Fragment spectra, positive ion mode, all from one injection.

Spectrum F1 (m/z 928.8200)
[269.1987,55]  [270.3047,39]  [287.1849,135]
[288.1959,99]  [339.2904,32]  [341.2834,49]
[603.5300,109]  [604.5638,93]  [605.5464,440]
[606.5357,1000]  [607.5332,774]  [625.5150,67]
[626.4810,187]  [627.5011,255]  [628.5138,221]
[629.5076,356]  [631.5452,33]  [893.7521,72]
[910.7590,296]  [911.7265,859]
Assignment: The ion is C59H108NO6+. What was isolated is the M+2 isotope of that ion. Observed at 1669 s.

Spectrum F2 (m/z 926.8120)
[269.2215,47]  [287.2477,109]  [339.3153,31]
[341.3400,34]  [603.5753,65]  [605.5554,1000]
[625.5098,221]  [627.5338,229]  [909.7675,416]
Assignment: The ion is C59H108NO6+. Observed at 1671 s.

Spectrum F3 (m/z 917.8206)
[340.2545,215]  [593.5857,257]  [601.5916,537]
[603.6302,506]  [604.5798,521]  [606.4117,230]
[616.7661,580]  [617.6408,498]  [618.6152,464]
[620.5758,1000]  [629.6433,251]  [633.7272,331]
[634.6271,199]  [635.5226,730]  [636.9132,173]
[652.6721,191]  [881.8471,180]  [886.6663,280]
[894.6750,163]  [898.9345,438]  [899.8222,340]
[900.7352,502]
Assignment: Ion formula probably C57H109N2O6+. This ion alone may not settle the call. Observed at 1673 s.

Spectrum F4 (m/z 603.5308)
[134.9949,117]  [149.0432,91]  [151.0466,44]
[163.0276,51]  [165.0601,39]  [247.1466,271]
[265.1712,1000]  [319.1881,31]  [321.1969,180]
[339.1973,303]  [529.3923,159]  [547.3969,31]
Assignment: Ion formula probably C39H71O4+. A better scan would help confirm this. Some main peaks are unassigned, so the spectrum may be mixed. Observed at 1675 s.

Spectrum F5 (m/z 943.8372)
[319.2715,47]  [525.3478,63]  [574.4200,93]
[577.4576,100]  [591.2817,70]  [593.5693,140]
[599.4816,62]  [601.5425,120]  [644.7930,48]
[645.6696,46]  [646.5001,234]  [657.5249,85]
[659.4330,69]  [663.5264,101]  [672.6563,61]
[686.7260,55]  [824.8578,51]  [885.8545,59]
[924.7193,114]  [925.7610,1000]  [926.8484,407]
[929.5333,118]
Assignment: Ion formula probably C59H111N2O6+. This ion alone may not settle the call. Observed at 1675 s.

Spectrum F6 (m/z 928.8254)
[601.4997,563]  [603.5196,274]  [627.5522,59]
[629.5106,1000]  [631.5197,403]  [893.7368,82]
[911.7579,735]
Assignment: Ion formula probably C59H110NO6+. Observed at 1677 s.

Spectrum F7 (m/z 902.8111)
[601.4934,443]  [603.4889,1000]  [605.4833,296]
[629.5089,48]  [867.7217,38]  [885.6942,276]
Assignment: The ion is C57H108NO6+. A better scan would help confirm this. Observed at 1681 s.

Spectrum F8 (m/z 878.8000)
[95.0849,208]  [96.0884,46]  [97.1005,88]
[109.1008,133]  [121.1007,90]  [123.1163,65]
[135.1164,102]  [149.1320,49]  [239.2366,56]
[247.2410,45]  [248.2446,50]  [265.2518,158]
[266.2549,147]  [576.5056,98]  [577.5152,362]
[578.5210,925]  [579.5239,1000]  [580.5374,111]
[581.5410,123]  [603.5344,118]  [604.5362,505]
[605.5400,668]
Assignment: Ion formula probably C55H106NO6+. What was isolated is the M+2 isotope of that ion. Observed at 1682 s.

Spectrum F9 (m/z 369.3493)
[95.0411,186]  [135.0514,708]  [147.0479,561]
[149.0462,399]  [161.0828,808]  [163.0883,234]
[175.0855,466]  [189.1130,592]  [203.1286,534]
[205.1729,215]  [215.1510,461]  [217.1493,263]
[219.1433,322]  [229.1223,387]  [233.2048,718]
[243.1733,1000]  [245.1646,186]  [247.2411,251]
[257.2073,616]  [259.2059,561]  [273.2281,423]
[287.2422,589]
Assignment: The ion is C27H45+. A better scan would help confirm this. Some main peaks are unassigned, so the spectrum may be mixed. Observed at 1684 s.

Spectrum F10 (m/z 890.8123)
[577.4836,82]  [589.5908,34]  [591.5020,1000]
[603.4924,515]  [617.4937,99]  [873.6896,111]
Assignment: Ion formula probably C56H108NO6+. Observed at 1684 s.

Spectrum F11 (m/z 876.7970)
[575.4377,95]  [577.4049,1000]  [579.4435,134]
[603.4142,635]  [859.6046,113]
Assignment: Ion formula probably C55H106NO6+. Some main peaks are unassigned, so the spectrum may be mixed. Observed at 1686 s.

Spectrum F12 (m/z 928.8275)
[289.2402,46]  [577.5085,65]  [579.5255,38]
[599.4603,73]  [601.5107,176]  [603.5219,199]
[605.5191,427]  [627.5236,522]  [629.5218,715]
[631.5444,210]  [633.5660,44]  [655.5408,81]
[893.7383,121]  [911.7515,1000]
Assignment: The ion is C59H110NO6+. A better scan would help confirm this. Some main peaks are unassigned, so the spectrum may be mixed. Observed at 1687 s.

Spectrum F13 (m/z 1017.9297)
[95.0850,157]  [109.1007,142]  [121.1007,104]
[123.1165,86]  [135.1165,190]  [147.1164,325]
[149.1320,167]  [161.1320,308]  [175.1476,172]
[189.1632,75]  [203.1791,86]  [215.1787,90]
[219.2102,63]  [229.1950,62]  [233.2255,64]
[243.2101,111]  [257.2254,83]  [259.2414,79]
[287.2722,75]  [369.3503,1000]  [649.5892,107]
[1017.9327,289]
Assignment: Low-mass fragments fit 161.1320 C12H17+, 149.1320 C11H17+, 147.1164 C11H15+, 135.1165 C10H15+, 123.1165 C9H15+, 121.1007 C9H13+, 109.1007 C8H13+, 95.0850 C7H11+. Observed at 1689 s.

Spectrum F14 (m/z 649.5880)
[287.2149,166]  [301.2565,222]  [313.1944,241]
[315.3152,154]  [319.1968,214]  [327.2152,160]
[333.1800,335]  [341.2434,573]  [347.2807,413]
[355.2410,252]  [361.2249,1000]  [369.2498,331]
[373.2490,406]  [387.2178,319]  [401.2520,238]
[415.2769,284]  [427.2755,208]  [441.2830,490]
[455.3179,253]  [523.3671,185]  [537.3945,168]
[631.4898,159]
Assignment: Ion formula probably C45H77O2+. A better scan would help confirm this. Some main peaks are unassigned, so the spectrum may be mixed. Observed at 1691 s.

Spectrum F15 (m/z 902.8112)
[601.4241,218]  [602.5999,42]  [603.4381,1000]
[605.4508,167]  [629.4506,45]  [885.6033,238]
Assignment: Ion formula probably C57H108NO6+. A better scan would help confirm this. Some main peaks are unassigned, so the spectrum may be mixed. Observed at 1691 s.

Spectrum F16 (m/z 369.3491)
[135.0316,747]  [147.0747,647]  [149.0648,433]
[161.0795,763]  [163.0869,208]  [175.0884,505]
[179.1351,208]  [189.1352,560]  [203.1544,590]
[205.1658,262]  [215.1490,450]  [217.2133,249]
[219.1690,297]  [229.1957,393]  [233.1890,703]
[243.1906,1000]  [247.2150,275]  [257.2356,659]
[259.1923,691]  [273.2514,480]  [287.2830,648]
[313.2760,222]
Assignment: Ion formula probably C27H45+. A better scan would help confirm this. Some main peaks are unassigned, so the spectrum may be mixed. Observed at 1693 s.

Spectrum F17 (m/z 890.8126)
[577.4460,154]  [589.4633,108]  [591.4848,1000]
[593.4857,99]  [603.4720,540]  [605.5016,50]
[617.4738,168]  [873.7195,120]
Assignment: Ion formula probably C56H108NO6+. A better scan would help confirm this. Some main peaks are unassigned, so the spectrum may be mixed. Observed at 1693 s.

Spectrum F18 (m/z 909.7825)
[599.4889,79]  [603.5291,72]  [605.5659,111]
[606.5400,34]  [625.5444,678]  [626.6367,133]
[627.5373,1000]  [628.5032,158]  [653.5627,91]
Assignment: The ion is C57H106NaO6+. A better scan would help confirm this. Observed at 1700 s.

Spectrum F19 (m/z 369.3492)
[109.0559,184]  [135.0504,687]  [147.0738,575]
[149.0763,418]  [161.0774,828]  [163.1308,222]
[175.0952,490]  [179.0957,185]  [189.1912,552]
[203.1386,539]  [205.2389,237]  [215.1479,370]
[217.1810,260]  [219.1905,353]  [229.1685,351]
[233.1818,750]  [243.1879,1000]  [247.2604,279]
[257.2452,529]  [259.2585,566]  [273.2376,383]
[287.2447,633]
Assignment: The ion is C27H45+. A better scan would help confirm this. Some main peaks are unassigned, so the spectrum may be mixed. Observed at 1702 s.

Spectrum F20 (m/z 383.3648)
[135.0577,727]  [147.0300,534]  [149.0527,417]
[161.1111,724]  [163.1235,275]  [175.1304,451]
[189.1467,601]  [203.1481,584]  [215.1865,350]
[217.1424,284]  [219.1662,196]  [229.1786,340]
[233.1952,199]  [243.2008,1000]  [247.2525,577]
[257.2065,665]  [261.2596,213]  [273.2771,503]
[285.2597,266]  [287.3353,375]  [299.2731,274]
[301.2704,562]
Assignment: The ion is C28H47+. A better scan would help confirm this. Some main peaks are unassigned, so the spectrum may be mixed. Observed at 1703 s.

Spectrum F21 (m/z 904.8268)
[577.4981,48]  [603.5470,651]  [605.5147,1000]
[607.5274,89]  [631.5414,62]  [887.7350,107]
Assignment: Ion formula probably C57H110NO6+. Observed at 1704 s.

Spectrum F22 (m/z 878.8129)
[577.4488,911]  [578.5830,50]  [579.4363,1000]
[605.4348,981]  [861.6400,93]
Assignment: Ion formula probably C55H108NO6+. Some main peaks are unassigned, so the spectrum may be mixed. Observed at 1707 s.

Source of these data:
Sample origin: Homo sapiens
MS platform: LTQ Velos ETD
Preparation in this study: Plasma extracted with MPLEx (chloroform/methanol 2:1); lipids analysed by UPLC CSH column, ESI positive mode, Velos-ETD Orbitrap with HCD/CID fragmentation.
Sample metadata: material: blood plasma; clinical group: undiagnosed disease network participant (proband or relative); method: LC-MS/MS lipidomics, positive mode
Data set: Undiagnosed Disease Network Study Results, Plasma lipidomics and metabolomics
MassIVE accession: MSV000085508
